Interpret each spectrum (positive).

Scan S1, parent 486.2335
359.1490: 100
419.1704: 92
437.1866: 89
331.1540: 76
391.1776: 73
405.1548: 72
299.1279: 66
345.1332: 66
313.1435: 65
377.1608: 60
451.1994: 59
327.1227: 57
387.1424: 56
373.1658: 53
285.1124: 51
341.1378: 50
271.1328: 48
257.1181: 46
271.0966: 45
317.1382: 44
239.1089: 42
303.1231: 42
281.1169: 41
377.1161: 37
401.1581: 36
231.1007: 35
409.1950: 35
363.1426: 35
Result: Ion formula C23H36NO10+; adduct and structure open. Observed at 8.2 min.

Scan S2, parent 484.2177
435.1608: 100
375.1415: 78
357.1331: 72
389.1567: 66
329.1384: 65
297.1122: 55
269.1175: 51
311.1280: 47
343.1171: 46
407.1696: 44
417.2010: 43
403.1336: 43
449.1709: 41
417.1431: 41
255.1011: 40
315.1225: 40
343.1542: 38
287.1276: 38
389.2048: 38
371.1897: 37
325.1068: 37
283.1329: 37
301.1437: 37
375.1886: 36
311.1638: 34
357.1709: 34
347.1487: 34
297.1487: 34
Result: Ion formula C23H34NO10+; adduct and structure open. A better scan would help confirm this. Observed at 8.2 min.

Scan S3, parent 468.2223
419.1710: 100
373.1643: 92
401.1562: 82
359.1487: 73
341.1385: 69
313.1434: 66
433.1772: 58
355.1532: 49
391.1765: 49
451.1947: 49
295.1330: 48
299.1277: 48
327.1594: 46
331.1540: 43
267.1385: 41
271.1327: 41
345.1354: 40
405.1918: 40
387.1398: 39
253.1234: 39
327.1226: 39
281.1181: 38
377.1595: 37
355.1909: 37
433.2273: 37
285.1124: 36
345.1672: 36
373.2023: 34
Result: Likely formula C23H30O9 ([M+NH4]+, ion C23H34NO9+). Observed at 8.3 min.

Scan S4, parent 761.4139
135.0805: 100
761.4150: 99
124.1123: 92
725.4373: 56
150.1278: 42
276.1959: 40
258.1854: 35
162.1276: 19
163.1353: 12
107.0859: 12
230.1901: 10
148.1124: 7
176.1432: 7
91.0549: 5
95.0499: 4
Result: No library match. No formula scored well. By mass alone: 162.1276 C11H16N+, 150.1278 C10H16N+, 148.1124 C10H14N+, 124.1123 C8H14N+, 107.0859 C8H11+, 91.0549 C7H7+. Observed at 8.3 min.

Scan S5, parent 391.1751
149.0234: 100 [C8H5O3+]
391.1739: 29 [precursor]
313.1433: 18 [C19H21O4+ loss of C2H6O3]
253.1225: 17 [C17H17O2+]
331.1543: 14 [C19H23O5+ loss of C2H4O2]
271.1328: 13 [C17H19O3+]
285.1482: 12
299.1277: 11 [C18H19O4+ loss of C3H8O3]
225.1276: 11 [C16H17O+]
211.1118: 10 [C15H15O+]
239.1066: 10 [C16H15O2+]
267.1377: 10
359.1483: 9
281.1173: 9 [C18H17O3+]
341.1379: 9
171.1169: 9 [C13H15+]
157.1010: 8 [C12H13+]
183.1174: 8 [C14H15+]
167.0339: 8 [C8H7O4+]
243.1380: 8 [C16H19O2+]
197.1325: 8 [C15H17+]
197.0960: 7 [C14H13O+]
161.0963: 7 [C11H13O+]
173.0961: 7
215.1066: 7 [C14H15O2+]
257.1157: 7
227.1073: 7 [C15H15O2+]
133.1013: 7 [C10H13+]
Result: Likely formula C21H26O7 ([M+H]+, ion C21H27O7+). Observed at 8.3 min.

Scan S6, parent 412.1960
363.1435: 100
303.1232: 74 [C17H19O5+]
317.1387: 74 [C18H21O5+ loss of C2H9NO3]
345.1705: 65
377.1967: 65
335.1492: 59 [C18H23O6+ loss of C2H7NO2]
285.1125: 58 [C17H17O4+]
257.1175: 53
377.1580: 53
345.1331: 51 [C19H21O6+ loss of CH9NO2]
363.1814: 51
395.1685: 51
317.1750: 50 [C19H25O4+ loss of CH5NO4]
229.1223: 49 [C15H17O2+]
299.1645: 48 [C19H23O3+]
215.1070: 47 [C14H15O2+]
289.1440: 45 [C17H21O4+]
275.1281: 43 [C16H19O4+]
395.2085: 42
243.1018: 40
285.1485: 39 [C18H21O3+]
299.1280: 37 [C18H19O4+]
243.1375: 37
303.1594: 36 [C18H23O4+]
349.1647: 36 [C19H25O6+ loss of CH5NO2]
197.0964: 33 [C14H13O+]
271.1347: 32 [C17H19O3+]
257.1531: 32
Result: Ion formula C20H30NO8+; adduct and structure open. Observed at 8.3 min.

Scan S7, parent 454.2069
387.1847: 100
405.1473: 96
359.1861: 90 [C21H27O5+ loss of CH5NO4]
345.1331: 83 [C19H21O6+]
419.2130: 81
405.2021: 79
327.1596: 67 [C20H23O4+]
327.1226: 65 [C19H19O5+]
341.1753: 63 [C21H25O4+]
299.1277: 60
377.1577: 59
317.1384: 56 [C18H21O5+]
359.1475: 55
299.1643: 55 [C19H23O3+]
387.1364: 54
313.1439: 54 [C19H21O4+]
285.1124: 52
437.1715: 52
345.1705: 50 [C20H25O5+]
229.1224: 48 [C15H17O2+]
373.1667: 46 [C21H25O6+ loss of CH7NO3]
271.1329: 45 [C17H19O3+]
373.1255: 44
313.1801: 44 [C20H25O3+]
355.1555: 44 [C21H23O5+ loss of CH9NO4]
281.1497: 43
281.1174: 43
331.1542: 42 [C19H23O5+]
Result: Likely formula C22H28O9 ([M+NH4]+, ion C22H32NO9+). Observed at 8.4 min.

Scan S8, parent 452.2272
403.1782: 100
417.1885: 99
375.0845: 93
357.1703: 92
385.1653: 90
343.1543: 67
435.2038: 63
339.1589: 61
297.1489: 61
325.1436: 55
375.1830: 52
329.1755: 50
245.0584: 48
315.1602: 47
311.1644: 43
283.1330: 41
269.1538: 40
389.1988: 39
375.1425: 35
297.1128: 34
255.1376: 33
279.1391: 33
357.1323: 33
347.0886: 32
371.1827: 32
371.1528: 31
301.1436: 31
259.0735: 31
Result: Likely formula C23H30O8 ([M+NH4]+, ion C23H34NO8+). Observed at 8.4 min.

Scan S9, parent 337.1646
259.1335: 100 [C16H19O3+ loss of C2H6O3]
245.1174: 91 [C15H17O3+ loss of C3H8O3]
217.1221: 88 [C14H17O2+]
305.1385: 75 [C17H21O5+ loss of CH4O]
277.1439: 70 [C16H21O4+ loss of C2H4O2]
337.1649: 67 [precursor]
171.1169: 65 [C13H15+]
231.1377: 63
199.1117: 59 [C14H15O+]
157.1014: 57 [C12H13+]
227.1065: 55 [C15H15O2+]
203.1071: 52 [C13H15O2+]
217.0869: 49 [C13H13O3+]
231.1019: 44 [C14H15O3+]
185.0961: 43 [C13H13O+]
241.1221: 43
189.1276: 42 [C13H17O+]
287.1281: 41 [C17H19O4+ loss of CH6O2]
319.1535: 41
119.0858: 38 [C9H11+]
133.1015: 36 [C10H13+]
159.1171: 36 [C12H15+]
173.0961: 35
213.1279: 34 [C15H17O+]
161.0963: 34 [C11H13O+]
189.0910: 34 [C12H13O2+]
145.1014: 34 [C11H13+]
185.1327: 34 [C14H17+]
Result: Likely formula C18H24O6 ([M+H]+, ion C18H25O6+). Observed at 8.4 min.

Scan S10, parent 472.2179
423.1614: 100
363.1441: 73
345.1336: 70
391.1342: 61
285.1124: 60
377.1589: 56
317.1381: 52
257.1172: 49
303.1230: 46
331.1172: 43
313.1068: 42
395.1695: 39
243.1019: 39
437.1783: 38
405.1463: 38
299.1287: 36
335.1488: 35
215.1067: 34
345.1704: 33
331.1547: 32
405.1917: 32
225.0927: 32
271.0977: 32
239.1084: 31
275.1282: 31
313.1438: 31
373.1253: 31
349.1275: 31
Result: Likely formula C22H30O10 ([M+NH4]+, ion C22H34NO10+). Observed at 8.4 min.

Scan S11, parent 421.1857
421.1857: 100 [precursor]
283.1334: 43 [C18H19O3+]
343.1541: 42 [C20H23O5+ loss of C2H6O3]
269.1177: 39 [C17H17O3+]
241.1227: 33 [C16H17O2+]
311.1286: 31 [C19H19O4+]
329.1392: 30 [C19H21O5+ loss of C3H8O3]
255.1387: 29 [C17H19O2+]
301.1442: 28 [C18H21O4+]
223.1128: 26 [C16H15O+]
389.1567: 26
269.1505: 25
297.1492: 25 [C19H21O3+]
213.0918: 24 [C14H13O2+]
213.1278: 23 [C15H17O+]
265.1231: 23
157.1011: 23 [C12H13+]
227.1075: 23 [C15H15O2+]
145.1014: 22 [C11H13+]
119.0860: 22 [C9H11+]
107.0859: 21 [C8H11+]
255.1020: 21 [C16H15O3+]
185.0963: 21 [C13H13O+]
215.1059: 21
361.1646: 20 [C20H25O6+ loss of C2H4O2]
173.0960: 19
133.1014: 19 [C10H13+]
251.1081: 19
Result: Likely formula C22H28O8 ([M+H]+, ion C22H29O8+). Observed at 8.4 min.

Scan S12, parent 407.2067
227.1068: 100 [C15H15O2+]
269.1184: 93
315.1230: 92
287.1281: 83 [C17H19O4+]
269.1516: 83
329.1753: 83 [C20H25O4+ loss of C2H6O3]
241.1225: 83 [C16H17O2+]
297.1489: 82 [C19H21O3+]
315.1600: 75 [C19H23O4+ loss of C3H8O3]
329.1382: 75 [C19H21O5+ loss of C3H10O2]
357.1722: 71 [C21H25O5+ loss of CH6O2]
375.1412: 68
311.1640: 67 [C20H23O3+ loss of C2H8O4]
255.1387: 67 [C17H19O2+]
283.1333: 66
199.1121: 65 [C14H15O+]
171.1165: 65 [C13H15+]
301.1434: 64 [C18H21O4+]
255.1020: 64
297.1121: 64
347.1492: 64 [C19H23O6+ loss of C3H8O]
213.0921: 62 [C14H13O2+]
213.1276: 60 [C15H17O+]
145.1011: 60 [C11H13+]
375.1852: 60
183.1164: 57
119.0858: 57 [C9H11+]
227.1433: 57 [C16H19O+]
Result: Likely formula C22H30O7 ([M+H]+, ion C22H31O7+). Observed at 8.5 min.

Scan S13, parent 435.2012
297.1485: 100 [C19H21O3+]
357.1682: 96
325.1436: 78 [C20H21O4+]
283.1328: 76 [C18H19O3+]
279.1377: 73
339.1589: 69 [C21H23O4+ loss of C2H8O4]
343.1547: 67 [C20H23O5+ loss of C3H8O3]
237.1278: 64 [C17H17O+]
385.1632: 62
403.1792: 62
255.1385: 62 [C17H19O2+]
157.1013: 61 [C12H13+]
223.1128: 58 [C16H15O+]
133.1012: 57 [C10H13+]
241.1230: 57 [C16H17O2+]
107.0860: 57 [C8H11+]
173.0958: 56
315.1598: 56 [C19H23O4+]
311.1640: 54
183.1168: 53 [C14H15+]
343.1169: 52
189.0907: 52 [C12H13O2+]
255.1025: 52 [C16H15O3+]
211.1135: 52
123.0804: 51 [C8H11O+]
265.1229: 51
213.1277: 48 [C15H17O+]
119.0859: 48 [C9H11+]
Result: Likely formula C23H30O8 ([M+H]+, ion C23H31O8+). Observed at 8.5 min.

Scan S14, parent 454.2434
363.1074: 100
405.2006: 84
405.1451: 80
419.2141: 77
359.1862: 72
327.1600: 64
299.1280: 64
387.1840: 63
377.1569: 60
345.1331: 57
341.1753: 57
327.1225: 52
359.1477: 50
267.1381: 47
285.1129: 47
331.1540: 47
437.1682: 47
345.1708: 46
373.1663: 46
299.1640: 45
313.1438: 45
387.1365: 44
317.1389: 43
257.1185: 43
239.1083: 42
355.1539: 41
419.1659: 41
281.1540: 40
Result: Likely formula C23H32O8 ([M+NH4]+, ion C23H36NO8+). Some main peaks are unassigned, so the spectrum may be mixed. Observed at 8.6 min.

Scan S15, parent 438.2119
389.1585: 100
343.1542: 73 [C20H23O5+ loss of C2H9NO3]
283.1332: 59
361.1648: 54 [C20H25O6+ loss of C2H7NO2]
371.1488: 50 [C21H23O6+ loss of CH9NO2]
329.1391: 49 [C19H21O5+]
421.1836: 48
375.1805: 44 [C21H27O6+ loss of CH5NO2]
241.1228: 42 [C16H17O2+]
403.1688: 40
315.1596: 40 [C19H23O4+]
311.1281: 39 [C19H19O4+]
301.1438: 36 [C18H21O4+]
357.1324: 33
343.1922: 31 [C21H27O4+ loss of CH5NO4]
297.1487: 30 [C19H21O3+]
269.1177: 30
255.1376: 30
403.2214: 30
325.1441: 28 [C20H21O4+]
287.1288: 28 [C17H19O4+]
371.1874: 28
347.1494: 26 [C19H23O6+ loss of C3H9NO2]
285.1474: 26
269.1526: 26
223.1134: 25 [C16H15O+]
173.0962: 24
227.1069: 24 [C15H15O2+]
Result: Likely formula C22H28O8 ([M+NH4]+, ion C22H32NO8+). Observed at 8.7 min.

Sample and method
Source given for the study: environmental samples
Acquired on: Q Exactive
Preparation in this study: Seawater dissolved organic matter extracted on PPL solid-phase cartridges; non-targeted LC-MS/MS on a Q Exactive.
Extract: PPL solid-phase extraction
Setting: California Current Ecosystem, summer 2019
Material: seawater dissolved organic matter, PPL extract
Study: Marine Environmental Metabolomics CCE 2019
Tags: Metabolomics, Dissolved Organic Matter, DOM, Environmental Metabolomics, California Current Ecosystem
